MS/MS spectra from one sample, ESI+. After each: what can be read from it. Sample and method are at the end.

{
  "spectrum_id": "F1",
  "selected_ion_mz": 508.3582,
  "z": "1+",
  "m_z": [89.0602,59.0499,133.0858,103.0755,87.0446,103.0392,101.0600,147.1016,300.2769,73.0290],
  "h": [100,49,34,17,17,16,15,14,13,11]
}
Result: By mass alone: 147.1016 C7H15O3+, 133.0858 C6H13O3+, 103.0755 C5H11O2+, 103.0392 C4H7O3+, 101.0600 C5H9O2+, 89.0602 C4H9O2+, 87.0446 C4H7O2+, 73.0290 C3H5O2+. Often a marker: 133.0858 (polyethylene glycol unit), 89.0602 (polyethylene glycol unit); isomers are possible. Retention time: 106 s.

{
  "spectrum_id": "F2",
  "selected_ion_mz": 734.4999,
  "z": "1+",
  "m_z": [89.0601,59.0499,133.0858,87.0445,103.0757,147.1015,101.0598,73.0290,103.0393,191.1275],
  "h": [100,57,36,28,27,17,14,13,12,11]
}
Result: By mass alone: 147.1015 C7H15O3+, 133.0858 C6H13O3+, 103.0757 C5H11O2+, 103.0393 C4H7O3+, 101.0598 C5H9O2+, 89.0601 C4H9O2+, 87.0445 C4H7O2+, 73.0290 C3H5O2+. Often a marker: 133.0858 (polyethylene glycol unit), 89.0601 (polyethylene glycol unit); isomers are possible. Retention time: 107 s.

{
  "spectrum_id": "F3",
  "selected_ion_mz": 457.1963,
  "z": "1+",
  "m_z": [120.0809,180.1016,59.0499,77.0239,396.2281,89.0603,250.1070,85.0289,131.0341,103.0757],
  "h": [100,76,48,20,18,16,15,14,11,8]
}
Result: Ion C24H29N2O7+, likely [M+H]+ of C24H28N2O7; structure open. Estimated probability 0.77. Retention time: 118 s.
Peak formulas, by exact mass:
- 59.0499: C3H7O+
- 77.0239: C2H5O3+
- 85.0289: C4H5O2+
- 103.0757: C5H11O2+
- 120.0809: C8H10N+
- 131.0341: C5H7O4+
- 180.1016: C10H14NO2+
- 250.1070: C13H16NO4+

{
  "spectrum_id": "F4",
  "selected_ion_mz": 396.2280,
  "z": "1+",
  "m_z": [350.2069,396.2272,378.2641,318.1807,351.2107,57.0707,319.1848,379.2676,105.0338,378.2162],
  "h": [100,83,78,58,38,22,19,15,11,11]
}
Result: Tentative composition C23H30N3O3+. Another ion of the same compound would help confirm this. Much of the strong signal is not assigned to this ion. Retention time: 119 s.

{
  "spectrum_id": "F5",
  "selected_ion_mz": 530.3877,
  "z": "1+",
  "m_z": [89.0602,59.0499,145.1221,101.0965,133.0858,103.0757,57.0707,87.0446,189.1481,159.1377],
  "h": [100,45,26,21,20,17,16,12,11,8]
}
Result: Ion C25H56NO10+, likely [M+NH4]+ of C25H52O10; structure open. Class: Organooxygen compounds. Estimated probability 0.81. Retention time: 123 s.
Peak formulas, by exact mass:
- 57.0707: C4H9+
- 59.0499: C3H7O+
- 87.0446: C4H7O2+
- 89.0602: C4H9O2+
- 101.0965: C6H13O+
- 103.0757: C5H11O2+
- 133.0858: C6H13O3+
- 145.1221: C8H17O2+
- 159.1377: C9H19O2+
- 189.1481: C10H21O3+
Candidates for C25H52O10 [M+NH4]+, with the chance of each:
- 7% CCCCOCCOCCOCCOCCOCCOCCOCCOCCOCCOC(C)C
- 3% CCCCOCCOCCOCCOCCOCCOCCOCCOCCOCCOCCC (in silico)
- 90% other

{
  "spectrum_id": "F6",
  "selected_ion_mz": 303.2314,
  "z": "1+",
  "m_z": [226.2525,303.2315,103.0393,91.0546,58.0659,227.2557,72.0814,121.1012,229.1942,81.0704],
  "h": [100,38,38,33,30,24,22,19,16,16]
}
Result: The ion is C20H31O2+. Retention time: 152 s.

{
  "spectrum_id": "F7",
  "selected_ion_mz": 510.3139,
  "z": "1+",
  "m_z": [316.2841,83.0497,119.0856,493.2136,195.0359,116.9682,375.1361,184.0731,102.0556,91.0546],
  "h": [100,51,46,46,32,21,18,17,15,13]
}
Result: By mass alone: 119.0856 C9H11+, 102.0556 C4H8NO2+, 91.0546 C7H7+, 83.0497 C5H7O+. Retention time: 169 s.

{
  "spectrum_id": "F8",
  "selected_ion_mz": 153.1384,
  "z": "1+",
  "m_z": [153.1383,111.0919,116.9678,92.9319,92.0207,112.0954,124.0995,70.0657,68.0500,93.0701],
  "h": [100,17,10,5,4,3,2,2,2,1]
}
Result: The ion is C9H17N2+. Retention time: 173 s.

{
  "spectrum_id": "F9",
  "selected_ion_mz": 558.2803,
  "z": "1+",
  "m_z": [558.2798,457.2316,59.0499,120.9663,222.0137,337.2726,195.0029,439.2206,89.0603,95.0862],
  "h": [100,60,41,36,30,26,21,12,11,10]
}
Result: By mass alone: 95.0862 C7H11+, 89.0603 C4H9O2+. Often a marker: 89.0603 (polyethylene glycol unit); isomers are possible. Retention time: 181 s.

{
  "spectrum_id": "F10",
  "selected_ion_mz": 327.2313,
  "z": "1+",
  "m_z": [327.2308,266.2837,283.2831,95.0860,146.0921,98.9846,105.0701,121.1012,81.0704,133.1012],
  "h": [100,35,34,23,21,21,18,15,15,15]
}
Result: The ion is C22H31O2+. Estimated probability 0.97. Retention time: 182 s.
Peak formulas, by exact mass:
- 81.0704: C6H9+
- 95.0860: C7H11+
- 105.0701: C8H9+
- 121.1012: C9H13+
- 133.1012: C10H13+
- 327.2308: precursor

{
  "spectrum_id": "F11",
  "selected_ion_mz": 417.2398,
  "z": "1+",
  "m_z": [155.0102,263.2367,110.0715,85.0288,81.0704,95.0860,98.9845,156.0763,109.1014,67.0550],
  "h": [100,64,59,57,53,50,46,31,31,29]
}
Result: By mass alone: 110.0715 C5H8N3+, 109.1014 C8H13+, 95.0860 C7H11+, 85.0288 C4H5O2+, 81.0704 C6H9+, 67.0550 C5H7+. Often a marker: 110.0715 (histidine immonium); isomers are possible. Retention time: 184 s.

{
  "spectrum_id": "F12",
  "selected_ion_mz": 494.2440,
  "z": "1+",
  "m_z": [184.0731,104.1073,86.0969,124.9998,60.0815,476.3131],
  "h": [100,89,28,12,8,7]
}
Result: Tentative formulas, best first: C26H37N3NaO3S+ (score 0.11, explains 79%). By mass alone: 104.1073 C5H14NO+, 86.0969 C5H12N+. Often a marker: 104.1073 (choline); isomers are possible. Retention time: 188 s.

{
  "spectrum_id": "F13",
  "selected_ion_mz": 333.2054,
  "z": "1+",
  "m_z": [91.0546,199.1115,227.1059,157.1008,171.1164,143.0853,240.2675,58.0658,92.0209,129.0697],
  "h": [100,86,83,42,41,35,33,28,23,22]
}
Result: Ion C20H29O4+, likely [M+H]+ of C20H28O4; structure open. Estimated probability 0.90. Retention time: 194 s.
Peak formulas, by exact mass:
- 91.0546: C7H7+
- 129.0697: C10H9+
- 143.0853: C11H11+
- 157.1008: C12H13+
- 171.1164: C13H15+
- 199.1115: C14H15O+

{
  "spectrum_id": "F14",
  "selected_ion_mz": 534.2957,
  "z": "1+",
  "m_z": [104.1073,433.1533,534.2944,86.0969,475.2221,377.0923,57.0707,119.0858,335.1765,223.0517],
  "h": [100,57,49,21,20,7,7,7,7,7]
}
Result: Probably LPC 16:0, C24H50NO7P, as [M+K]+. Estimated probability 0.75. Retention time: 240 s.
Peak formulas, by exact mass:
- 57.0707: C4H9+
- 86.0969: C5H12N+
- 104.1073: C5H14NO+
- 119.0858: C9H11+
- 335.1765: C14H33KO4P+
- 475.2221: C21H41KO7P+ (loss of C3H9N)
- 534.2944: precursor

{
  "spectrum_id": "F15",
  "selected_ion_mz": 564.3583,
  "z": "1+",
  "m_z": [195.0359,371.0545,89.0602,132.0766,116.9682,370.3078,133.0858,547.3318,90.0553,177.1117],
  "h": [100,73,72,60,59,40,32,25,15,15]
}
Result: The ion is C24H54NO13+. Retention time: 248 s.

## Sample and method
Organism: Homo sapiens
MS platform: Q-Exactive MS
Study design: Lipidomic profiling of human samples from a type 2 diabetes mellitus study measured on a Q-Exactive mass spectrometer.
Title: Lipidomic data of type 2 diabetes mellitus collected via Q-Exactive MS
Keywords: metabolomics
Repository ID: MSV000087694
